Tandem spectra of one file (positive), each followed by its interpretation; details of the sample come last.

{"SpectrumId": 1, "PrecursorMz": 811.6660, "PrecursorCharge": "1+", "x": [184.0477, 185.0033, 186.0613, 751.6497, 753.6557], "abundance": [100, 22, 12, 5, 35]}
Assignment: Ion formula probably C47H92N2O6P+. This scan alone may not settle the call. tR 1161 s.

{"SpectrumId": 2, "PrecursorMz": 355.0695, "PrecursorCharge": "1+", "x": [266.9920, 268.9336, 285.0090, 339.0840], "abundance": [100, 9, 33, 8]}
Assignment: Likely siloxane background ion. This scan alone may not settle the call. tR 1227 s.

{"SpectrumId": 3, "PrecursorMz": 780.5497, "PrecursorCharge": "1+", "x": [146.9821, 184.0737, 465.2383, 575.5044, 576.5078, 597.4861, 598.4914, 721.4794, 780.5526], "abundance": [100, 16, 7, 48, 3, 85, 6, 15, 4], "label": ["C2H5NaO4P+", "", "C23H39NaO6P+", "", "", "", "", "C39H71NaO8P+ loss of C3H9N", "C42H80NNaO8P+ (precursor)"]}
Assignment: Ion C42H80NNaO8P+, likely [M+Na]+ of C42H80NO8P; structure open. Likely class: Glycerophospholipids. tR 1154 s.

{"SpectrumId": 4, "PrecursorMz": 790.5700, "x": [146.9823, 585.5258, 586.5294, 607.5084, 608.5117, 731.5009, 732.5048, 790.5749], "abundance": [20, 18, 3, 43, 9, 100, 22, 15], "label": ["C2H5NaO4P+", "", "", "", "", "C41H73NaO7P+ loss of C3H9N", "", "C44H82NNaO7P+ (precursor)"]}
Assignment: Ion C44H82NNaO7P+, likely [M+Na]+ of C44H82NO7P; structure open. Likely class: Glycerophospholipids. tR 1195 s.

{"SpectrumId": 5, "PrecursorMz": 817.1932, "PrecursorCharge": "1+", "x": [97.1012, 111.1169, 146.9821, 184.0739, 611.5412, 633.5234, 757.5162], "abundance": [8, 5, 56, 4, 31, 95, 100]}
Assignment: Small ions: 111.1169 C8H15+, 97.1012 C7H13+. No formula scored well. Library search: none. tR 1200 s.

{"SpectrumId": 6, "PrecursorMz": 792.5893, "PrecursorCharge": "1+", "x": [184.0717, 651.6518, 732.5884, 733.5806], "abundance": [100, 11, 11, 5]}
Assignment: Ion formula probably C46H83NO7P+. tR 1173 s.

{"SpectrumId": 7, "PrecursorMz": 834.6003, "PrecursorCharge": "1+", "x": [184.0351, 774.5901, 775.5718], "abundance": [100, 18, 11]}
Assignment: Ion formula probably C48H85NO8P+. This scan alone may not settle the call. tR 1208 s.

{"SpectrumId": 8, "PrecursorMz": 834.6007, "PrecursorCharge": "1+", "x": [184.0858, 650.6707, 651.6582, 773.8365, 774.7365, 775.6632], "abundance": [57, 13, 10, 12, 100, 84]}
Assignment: Ion formula probably C48H85NO8P+. Some main peaks are unassigned, so the spectrum may be mixed. tR 1186 s.

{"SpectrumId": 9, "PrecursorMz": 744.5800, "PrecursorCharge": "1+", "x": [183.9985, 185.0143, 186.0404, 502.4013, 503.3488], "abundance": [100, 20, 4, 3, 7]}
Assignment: Ion formula probably C42H81NO7P+. The selected precursor is its M+2 isotope peak. tR 1195 s.

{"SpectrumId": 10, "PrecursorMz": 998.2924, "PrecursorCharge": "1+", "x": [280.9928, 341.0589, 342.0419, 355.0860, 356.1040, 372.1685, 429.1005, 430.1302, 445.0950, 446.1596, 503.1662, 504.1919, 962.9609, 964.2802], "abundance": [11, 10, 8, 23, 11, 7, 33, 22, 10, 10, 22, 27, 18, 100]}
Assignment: Likely siloxane background ion. This scan alone may not settle the call. tR 1144 s.

{"SpectrumId": 11, "PrecursorMz": 794.6110, "PrecursorCharge": "1+", "x": [184.0629, 611.5188, 734.8383, 735.5303], "abundance": [71, 16, 10, 100], "label": ["", "", "", "C43H76O7P+ loss of C3H9N"]}
Assignment: A weak lead: PC 38:3, C46H86NO8P, [M+H-H2O]+. This scan alone may not settle the call. tR 1198 s.

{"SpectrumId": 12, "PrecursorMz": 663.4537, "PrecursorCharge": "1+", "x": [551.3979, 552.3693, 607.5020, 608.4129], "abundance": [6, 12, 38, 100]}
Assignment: Likely Tris(2,4-di-tert-butylphenyl)phosphate, CC(C)(C)c1ccc(OP(=O)(Oc2ccc(C(C)(C)C)cc2C(C)(C)C)Oc2ccc(C(C)(C)C)cc2C(C)(C)C)c(C(C)(C)C)c1 (C42H63O4P, [M+H]+). Likely class: Organic phosphoric acids and derivatives. This scan alone may not settle the call. tR 1266 s.
Possible structures for C42H63O4P [M+H]+ (probability): Tris(2,4-di-tert-butylphenyl)phosphate, CC(C)(C)c1ccc(OP(=O)(Oc2ccc(C(C)(C)C)cc2C(C)(C)C)Oc2ccc(C(C)(C)C)cc2C(C)(C)C)c(C(C)(C)C)c1: 0.78; other: 0.22

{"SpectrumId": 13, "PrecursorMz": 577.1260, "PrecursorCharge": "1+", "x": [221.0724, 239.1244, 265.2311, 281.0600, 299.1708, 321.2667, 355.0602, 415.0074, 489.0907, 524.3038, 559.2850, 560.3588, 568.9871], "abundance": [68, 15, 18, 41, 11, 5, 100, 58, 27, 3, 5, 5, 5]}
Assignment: Likely siloxane background ion. This scan alone may not settle the call. tR 1227 s.

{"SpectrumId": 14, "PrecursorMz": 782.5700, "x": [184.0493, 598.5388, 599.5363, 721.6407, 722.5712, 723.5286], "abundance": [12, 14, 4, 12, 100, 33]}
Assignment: Ion formula probably C44H81NO8P+. This scan alone may not settle the call. tR 1146 s.

{"SpectrumId": 15, "PrecursorMz": 832.5829, "PrecursorCharge": "1+", "x": [146.9821, 517.2705, 627.5360, 649.5181, 773.5099, 832.5835], "abundance": [58, 5, 30, 100, 21, 6], "label": ["C2H5NaO4P+", "C27H43NaO6P+", "", "", "C43H75NaO8P+ loss of C3H9N", "C46H84NNaO8P+ (precursor)"]}
Assignment: A weak lead: PC 38:4, C46H84NO8P, [M+Na]+. tR 1206 s.

{"SpectrumId": 16, "PrecursorMz": 832.5828, "PrecursorCharge": "1+", "x": [146.9821, 341.3058, 489.2387, 627.5359, 649.5179, 773.5104, 832.5839], "abundance": [37, 7, 4, 15, 100, 17, 5], "label": ["C2H5NaO4P+", "C21H41O3+", "C25H39NaO6P+", "", "", "C43H75NaO8P+ loss of C3H9N", "C46H84NNaO8P+ (precursor)"]}
Assignment: A weak lead: PC 38:4, C46H84NO8P, [M+Na]+. tR 1246 s.

{"SpectrumId": 17, "PrecursorMz": 607.3912, "PrecursorCharge": "1+", "x": [383.1412, 439.2040, 495.2667, 551.3300], "abundance": [4, 30, 100, 20], "label": ["", "C26H32O4P+", "C30H40O4P+", "C34H48O4P+ loss of C4H8"]}
Assignment: Ion C38H56O4P+, likely [M+H]+ of C38H55O4P; structure open. Likely class: Organic phosphoric acids and derivatives. tR 1268 s.
Possible structures for C38H55O4P [M+H]+ (probability): CC(C)(C)c1ccc(OP(=O)(Oc2ccc(C(C)(C)C)cc2C(C)(C)C)Oc2ccc(C(C)(C)C)cc2C(C)(C)C)cc1 (in silico): 0.16; (2-tert-butylphenyl) bis(2,4-ditert-butylphenyl) phosphate, CC(C)(C)c1ccc(OP(=O)(Oc2ccccc2C(C)(C)C)Oc2ccc(C(C)(C)C)cc2C(C)(C)C)c(C(C)(C)C)c1: 0.04; other: 0.80

{"SpectrumId": 18, "PrecursorMz": 775.5956, "PrecursorCharge": "1+", "x": [592.5731, 715.8246, 716.5245], "abundance": [15, 10, 100], "label": ["", "", "C39H75NO8P+ loss of C3H9N"]}
Assignment: Probably PC 34:2, C42H80NO8P, as [M+NH4]+. tR 1160 s.

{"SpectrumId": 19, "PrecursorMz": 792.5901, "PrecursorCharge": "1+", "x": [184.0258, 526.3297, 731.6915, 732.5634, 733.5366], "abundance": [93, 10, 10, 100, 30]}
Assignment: Ion formula probably C46H83NO7P+. This scan alone may not settle the call. tR 1193 s.

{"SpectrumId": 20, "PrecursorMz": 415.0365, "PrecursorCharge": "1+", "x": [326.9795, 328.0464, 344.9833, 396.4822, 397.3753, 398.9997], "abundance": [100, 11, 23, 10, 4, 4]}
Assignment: Likely inorganic or metal-containing ion. tR 1123 s.

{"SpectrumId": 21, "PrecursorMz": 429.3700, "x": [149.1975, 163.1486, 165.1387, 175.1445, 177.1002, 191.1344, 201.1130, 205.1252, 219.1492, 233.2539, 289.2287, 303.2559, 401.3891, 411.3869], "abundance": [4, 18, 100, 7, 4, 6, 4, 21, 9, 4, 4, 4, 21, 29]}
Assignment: The ion is C29H49O2+. This scan alone may not settle the call. Some main peaks are unassigned, so the spectrum may be mixed. tR 1138 s.

{"SpectrumId": 22, "PrecursorMz": 780.5500, "x": [146.9820, 465.2470, 575.5042, 597.4861, 721.4791, 780.5518], "abundance": [60, 3, 30, 100, 63, 41], "label": ["C2H5NaO4P+", "", "", "", "C39H71NaO8P+ loss of C3H9N", "C42H80NNaO8P+ (precursor)"]}
Assignment: Ion C42H80NNaO8P+, likely [M+Na]+ of C42H80NO8P; structure open. Likely class: Glycerophospholipids. tR 1133 s.

{"SpectrumId": 23, "PrecursorMz": 856.5823, "PrecursorCharge": "1+", "x": [146.9821, 513.2391, 651.5363, 673.5179, 674.5250, 797.5119], "abundance": [39, 4, 20, 100, 7, 12], "label": ["C2H5NaO4P+", "C27H39NaO6P+", "", "", "", "C45H75NaO8P+ loss of C3H9N"]}
Assignment: A weak lead: PC 40:6, C48H84NO8P, [M+Na]+. tR 1212 s.

{"SpectrumId": 24, "PrecursorMz": 796.5840, "PrecursorCharge": "1+", "x": [184.0603, 736.5717, 737.5710], "abundance": [100, 15, 11], "label": ["C8H10NO4+", "", "C43H80NO6P+•"]}
Assignment: Ion formula probably C45H83NO8P+. tR 1179 s.

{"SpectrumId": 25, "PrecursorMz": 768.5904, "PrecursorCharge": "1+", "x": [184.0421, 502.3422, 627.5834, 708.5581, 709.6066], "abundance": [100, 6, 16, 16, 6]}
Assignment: Ion formula probably C44H83NO7P+. This scan alone may not settle the call. tR 1208 s.

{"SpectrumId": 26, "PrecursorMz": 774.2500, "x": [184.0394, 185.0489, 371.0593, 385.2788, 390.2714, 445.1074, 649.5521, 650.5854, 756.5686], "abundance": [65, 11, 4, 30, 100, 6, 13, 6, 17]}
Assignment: Likely siloxane background ion. This scan alone may not settle the call. tR 1191 s.

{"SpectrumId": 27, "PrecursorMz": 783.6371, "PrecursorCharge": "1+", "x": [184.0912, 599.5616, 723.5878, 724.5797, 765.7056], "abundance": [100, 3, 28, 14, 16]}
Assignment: Ion formula probably C45H88N2O6P+. This scan alone may not settle the call. Some main peaks are unassigned, so the spectrum may be mixed. tR 1241 s.

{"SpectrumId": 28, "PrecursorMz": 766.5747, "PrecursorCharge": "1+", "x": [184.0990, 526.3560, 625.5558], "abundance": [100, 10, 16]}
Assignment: Ion formula probably C44H81NO7P+. This scan alone may not settle the call. Some main peaks are unassigned, so the spectrum may be mixed. tR 1177 s.

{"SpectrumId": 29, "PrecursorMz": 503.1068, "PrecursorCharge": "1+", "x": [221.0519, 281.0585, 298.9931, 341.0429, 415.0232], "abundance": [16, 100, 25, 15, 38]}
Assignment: Likely siloxane background ion. This scan alone may not settle the call. tR 1123 s.

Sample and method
MS platform: LTQ Velos ETD
Method: LC-MS/MS lipidomics, positive mode
Run type: pooled QC
Title: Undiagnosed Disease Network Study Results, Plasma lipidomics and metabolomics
